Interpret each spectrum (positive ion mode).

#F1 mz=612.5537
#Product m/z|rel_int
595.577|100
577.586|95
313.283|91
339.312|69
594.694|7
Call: Tentative composition C37H74NO5+. Some main peaks are unassigned, so the spectrum may be mixed. Retention time: 23.3 min.

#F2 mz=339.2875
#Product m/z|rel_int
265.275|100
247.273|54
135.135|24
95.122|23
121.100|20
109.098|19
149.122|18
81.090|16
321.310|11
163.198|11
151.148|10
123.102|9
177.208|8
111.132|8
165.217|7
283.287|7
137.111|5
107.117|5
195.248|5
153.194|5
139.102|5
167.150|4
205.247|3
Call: Ion formula C21H39O3+; adduct and structure open. This scan alone may not settle the call. Retention time: 23.4 min.

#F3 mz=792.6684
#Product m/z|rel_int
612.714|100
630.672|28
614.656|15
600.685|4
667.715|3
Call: Ion formula C48H90NO7+; adduct and structure open. This scan alone may not settle the call. Some main peaks are unassigned, so the spectrum may be mixed. Retention time: 23.5 min.

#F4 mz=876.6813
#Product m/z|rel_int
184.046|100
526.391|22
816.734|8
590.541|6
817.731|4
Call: Tentative composition C52H95NO7P+. This scan alone may not settle the call. Retention time: 23.8 min.

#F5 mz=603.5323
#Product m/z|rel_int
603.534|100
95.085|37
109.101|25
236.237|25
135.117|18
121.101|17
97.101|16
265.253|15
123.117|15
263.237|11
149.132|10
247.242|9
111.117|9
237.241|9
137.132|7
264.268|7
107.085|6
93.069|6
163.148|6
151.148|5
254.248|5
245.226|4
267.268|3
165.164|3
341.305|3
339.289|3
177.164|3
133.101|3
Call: C39H71O4+; most likely C39H72O5 as [M+H-H2O]+. No structure assigned. Likely class: Glycerolipids. Confidence 0.87. Retention time: 23.6 min.
Assigned peaks: m/z 93.069 C7H9+ | m/z 95.085 C7H11+ | m/z 97.101 C7H13+ | m/z 107.085 C8H11+ | m/z 109.101 C8H13+ | m/z 111.117 C8H15+ | m/z 121.101 C9H13+ | m/z 123.117 C9H15+ | m/z 133.101 C10H13+ | m/z 135.117 C10H15+ | m/z 137.132 C10H17+ | m/z 149.132 C11H17+ | m/z 151.148 C11H19+ | m/z 163.148 C12H19+ | m/z 165.164 C12H21+ | m/z 177.164 C13H21+ | m/z 245.226 C18H29+ | m/z 247.242 C18H31+ | m/z 263.237 C18H31O+ | m/z 265.253 C18H33O+ | m/z 267.268 C18H35O+ | m/z 339.289 C21H39O3+ | m/z 341.305 C21H41O3+ | m/z 603.534 C39H71O4+ (precursor)

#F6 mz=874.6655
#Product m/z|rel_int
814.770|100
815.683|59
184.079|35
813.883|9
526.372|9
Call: Tentative composition C52H93NO7P+. This scan alone may not settle the call. Some main peaks are unassigned, so the spectrum may be mixed. Retention time: 23.0 min.

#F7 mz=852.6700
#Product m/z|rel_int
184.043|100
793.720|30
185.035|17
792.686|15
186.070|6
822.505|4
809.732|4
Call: Tentative composition C50H93NO7P+. The selected precursor is its M+2 isotope peak. Confidence 0.64. Retention time: 23.0 min.

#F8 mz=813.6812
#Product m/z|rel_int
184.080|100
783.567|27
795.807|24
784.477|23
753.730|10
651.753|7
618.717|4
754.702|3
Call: Tentative composition C47H94N2O6P+. This scan alone may not settle the call. Some main peaks are unassigned, so the spectrum may be mixed. Retention time: 23.8 min.

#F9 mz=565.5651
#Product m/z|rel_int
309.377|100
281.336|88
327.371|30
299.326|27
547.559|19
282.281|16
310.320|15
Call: Ion formula C36H73N2O2+; adduct and structure open. This scan alone may not settle the call. Some main peaks are unassigned, so the spectrum may be mixed. Retention time: 22.9 min.

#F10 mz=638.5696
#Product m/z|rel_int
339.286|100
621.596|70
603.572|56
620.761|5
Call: Tentative composition C39H76NO5+. This scan alone may not settle the call. Some main peaks are unassigned, so the spectrum may be mixed. Retention time: 23.4 min.

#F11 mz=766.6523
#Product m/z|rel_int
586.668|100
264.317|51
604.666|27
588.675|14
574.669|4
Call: Ion formula C46H88NO7+; adduct and structure open. This scan alone may not settle the call. Retention time: 23.6 min.

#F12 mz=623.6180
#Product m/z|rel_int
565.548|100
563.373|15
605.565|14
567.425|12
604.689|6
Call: Likely inorganic or metal-containing ion. This scan alone may not settle the call. Confidence 0.78. Retention time: 22.9 min.

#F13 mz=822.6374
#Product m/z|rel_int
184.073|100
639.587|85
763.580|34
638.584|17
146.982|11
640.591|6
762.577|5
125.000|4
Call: Tentatively the lipid PC O-40:5 (C48H88NO7P, [M+H]+). Confidence 0.56. Retention time: 22.9 min.
Assigned peaks: m/z 184.073 C5H15NO4P+ | m/z 638.584 C43H76NO2+ | m/z 639.587 C47H75+ | m/z 762.577 C45H81NO6P+ (loss of C3H8O)

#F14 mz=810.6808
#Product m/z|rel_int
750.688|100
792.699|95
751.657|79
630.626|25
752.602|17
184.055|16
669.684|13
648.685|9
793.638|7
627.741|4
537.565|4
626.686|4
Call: Tentative composition C48H92NO8+. This scan alone may not settle the call. Retention time: 23.7 min.

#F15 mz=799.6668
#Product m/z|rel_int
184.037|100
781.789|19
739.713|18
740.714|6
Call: C46H92N2O6P+; most likely C46H91N2O6P as [M+H]+. No structure assigned. Likely class: Sphingolipids. Confidence 0.80. Retention time: 23.1 min.
Assigned peaks: m/z 184.037 C4H11NO5P+

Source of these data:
MS platform: LTQ Velos ETD
Study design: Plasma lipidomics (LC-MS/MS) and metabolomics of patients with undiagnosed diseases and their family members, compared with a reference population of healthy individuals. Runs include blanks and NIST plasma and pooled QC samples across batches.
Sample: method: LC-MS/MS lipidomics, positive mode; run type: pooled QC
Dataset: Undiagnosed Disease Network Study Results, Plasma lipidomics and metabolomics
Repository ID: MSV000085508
